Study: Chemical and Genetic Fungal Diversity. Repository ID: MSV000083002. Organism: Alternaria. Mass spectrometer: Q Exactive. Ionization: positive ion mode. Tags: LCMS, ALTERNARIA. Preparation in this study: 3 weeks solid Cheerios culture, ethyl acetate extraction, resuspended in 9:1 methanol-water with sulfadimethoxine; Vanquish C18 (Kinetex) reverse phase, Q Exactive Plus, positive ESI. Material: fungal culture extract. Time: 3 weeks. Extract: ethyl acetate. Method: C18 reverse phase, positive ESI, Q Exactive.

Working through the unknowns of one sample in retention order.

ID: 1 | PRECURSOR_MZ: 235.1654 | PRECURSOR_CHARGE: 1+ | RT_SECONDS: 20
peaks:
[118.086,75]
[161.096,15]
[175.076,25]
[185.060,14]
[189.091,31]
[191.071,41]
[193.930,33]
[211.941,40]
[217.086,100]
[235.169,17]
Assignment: Tentative composition C10H23N2O4+. The call may need more than this one scan. Much of the strong signal is not assigned to this ion.

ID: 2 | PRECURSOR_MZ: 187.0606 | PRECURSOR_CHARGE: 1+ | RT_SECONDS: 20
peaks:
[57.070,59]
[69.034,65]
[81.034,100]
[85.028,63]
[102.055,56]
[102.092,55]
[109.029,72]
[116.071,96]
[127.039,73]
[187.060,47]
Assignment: Losses from the precursor: C2H4O2 to 127.039. Low-mass fragments fit 127.039 C6H7O3+, 109.029 C6H5O2+, 85.028 C4H5O2+, 81.034 C5H5O+, 69.034 C4H5O+, 57.070 C4H9+.

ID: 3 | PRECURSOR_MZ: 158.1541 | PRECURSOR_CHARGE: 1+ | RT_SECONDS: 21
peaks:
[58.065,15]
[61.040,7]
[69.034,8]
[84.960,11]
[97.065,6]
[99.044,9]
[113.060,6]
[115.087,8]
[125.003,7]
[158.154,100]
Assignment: Composition C9H20NO+; not identified further.

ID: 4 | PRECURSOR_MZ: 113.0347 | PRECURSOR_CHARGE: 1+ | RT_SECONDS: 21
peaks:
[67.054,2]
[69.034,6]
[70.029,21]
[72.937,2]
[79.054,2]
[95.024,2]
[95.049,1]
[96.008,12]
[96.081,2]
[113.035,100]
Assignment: Likely Uracil, O=c1cc[nH]c(=O)[nH]1 (C4H4N2O2, [M+H]+). Class: Diazines. Confidence 0.78.
Ranked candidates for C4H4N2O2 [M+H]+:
- Uracil, O=c1cc[nH]c(=O)[nH]1, p=0.78
- none of these, p=0.22
Fragment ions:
- 113.035 precursor
- 96.008 C4H2NO2+ loss of NH3
- 95.024 C4H3N2O+ loss of H2O
- 70.029 C3H4NO+ loss of HNCO

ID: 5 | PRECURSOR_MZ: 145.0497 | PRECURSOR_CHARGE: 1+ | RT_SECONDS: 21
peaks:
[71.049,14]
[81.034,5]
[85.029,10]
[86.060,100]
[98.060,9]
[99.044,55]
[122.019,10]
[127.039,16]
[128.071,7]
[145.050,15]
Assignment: Composition C6H9O4+; not identified further. Much of the strong signal is not assigned to this ion.

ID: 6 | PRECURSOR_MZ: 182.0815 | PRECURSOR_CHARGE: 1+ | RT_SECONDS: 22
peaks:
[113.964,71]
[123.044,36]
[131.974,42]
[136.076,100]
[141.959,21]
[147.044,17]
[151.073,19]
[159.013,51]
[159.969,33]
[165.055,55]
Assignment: C9H11NO3, seen as [M+H]+; assigned to Tyrosine, NC(Cc1ccc(O)cc1)C(=O)O. Much of the strong signal is not assigned to this ion.

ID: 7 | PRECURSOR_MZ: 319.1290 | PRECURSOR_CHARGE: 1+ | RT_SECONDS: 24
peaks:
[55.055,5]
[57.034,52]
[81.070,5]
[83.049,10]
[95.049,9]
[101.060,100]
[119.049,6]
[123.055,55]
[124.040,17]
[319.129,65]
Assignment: Tentative composition C16H19N2O5+. Another ion of the same compound would help confirm this. Confidence 0.73.
Fragment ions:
- 319.129 precursor
- 124.040 C6H6NO2+
- 123.055 C6H7N2O+
- 119.049 C8H7O+
- 101.060 C5H9O2+
- 95.049 C6H7O+
- 83.049 C5H7O+
- 81.070 C6H9+
- 57.034 C3H5O+
- 55.055 C4H7+

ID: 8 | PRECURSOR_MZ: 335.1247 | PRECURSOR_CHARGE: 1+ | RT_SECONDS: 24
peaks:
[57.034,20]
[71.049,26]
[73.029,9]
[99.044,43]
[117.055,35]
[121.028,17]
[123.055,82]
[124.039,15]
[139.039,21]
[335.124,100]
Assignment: Low-mass fragments fit 139.039 C7H7O3+, 124.039 C6H6NO2+, 123.055 C6H7N2O+, 117.055 C5H9O3+, 99.044 C5H7O2+, 73.029 C3H5O2+, 71.049 C4H7O+, 57.034 C3H5O+. Candidate ion formulas, none certain: C16H19N2O6+ (86% of fragment height).

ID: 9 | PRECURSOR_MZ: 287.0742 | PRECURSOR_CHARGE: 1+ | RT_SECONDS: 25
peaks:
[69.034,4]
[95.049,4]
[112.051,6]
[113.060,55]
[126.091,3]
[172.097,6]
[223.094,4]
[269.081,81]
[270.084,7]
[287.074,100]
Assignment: Tentative composition C10H16NaO8+. Another ion of the same compound would help confirm this.

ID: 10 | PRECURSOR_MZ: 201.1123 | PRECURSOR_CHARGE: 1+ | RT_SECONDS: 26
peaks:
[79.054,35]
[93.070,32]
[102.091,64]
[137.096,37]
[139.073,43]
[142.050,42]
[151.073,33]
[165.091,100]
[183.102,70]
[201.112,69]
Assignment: C10H17O4+; most likely C10H16O4 as [M+H]+. No structure assigned.

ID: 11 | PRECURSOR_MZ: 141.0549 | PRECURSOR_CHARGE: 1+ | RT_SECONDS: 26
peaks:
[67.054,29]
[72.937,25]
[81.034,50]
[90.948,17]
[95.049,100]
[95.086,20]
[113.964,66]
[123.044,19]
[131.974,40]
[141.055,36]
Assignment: C7H9O3+; most likely C7H8O3 as [M+H]+. No structure assigned. Confidence 0.73.
Fragment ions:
- 141.055 precursor
- 123.044 C7H7O2+ loss of H2O
- 95.049 C6H7O+ loss of CH2O2
- 81.034 C5H5O+ loss of C2H4O2
- 67.054 C5H7+ loss of C2H2O3

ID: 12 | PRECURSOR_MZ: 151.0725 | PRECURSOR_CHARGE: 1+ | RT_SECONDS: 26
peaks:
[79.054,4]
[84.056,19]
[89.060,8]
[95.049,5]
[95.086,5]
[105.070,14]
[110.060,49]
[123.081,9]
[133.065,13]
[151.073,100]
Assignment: Tentative composition C7H12NaO2+. Another ion of the same compound would help confirm this.

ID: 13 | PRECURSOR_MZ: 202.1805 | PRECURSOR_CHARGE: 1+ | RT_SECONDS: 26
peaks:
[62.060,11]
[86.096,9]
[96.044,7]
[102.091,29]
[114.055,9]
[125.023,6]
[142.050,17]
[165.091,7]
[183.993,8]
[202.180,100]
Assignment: Tentative composition C11H24NO2+.

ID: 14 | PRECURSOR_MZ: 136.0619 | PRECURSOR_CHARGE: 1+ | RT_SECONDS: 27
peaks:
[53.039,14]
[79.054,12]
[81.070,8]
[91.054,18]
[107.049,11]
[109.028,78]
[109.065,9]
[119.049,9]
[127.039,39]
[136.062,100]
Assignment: Tentative composition C5H6N5+.

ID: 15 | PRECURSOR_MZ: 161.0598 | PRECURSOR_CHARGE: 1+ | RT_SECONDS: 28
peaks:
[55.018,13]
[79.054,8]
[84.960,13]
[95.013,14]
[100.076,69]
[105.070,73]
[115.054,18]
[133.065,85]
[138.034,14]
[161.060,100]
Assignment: Tentative composition C10H9O2+. Confidence 0.81.
Fragment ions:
- 161.060 precursor
- 133.065 C9H9O+ loss of CO
- 115.054 C9H7+ loss of CH2O2
- 105.070 C8H9+ loss of C2O2
- 95.013 C5H3O2+ loss of C5H6
- 79.054 C6H7+ loss of C4H2O2
- 55.018 C3H3O+
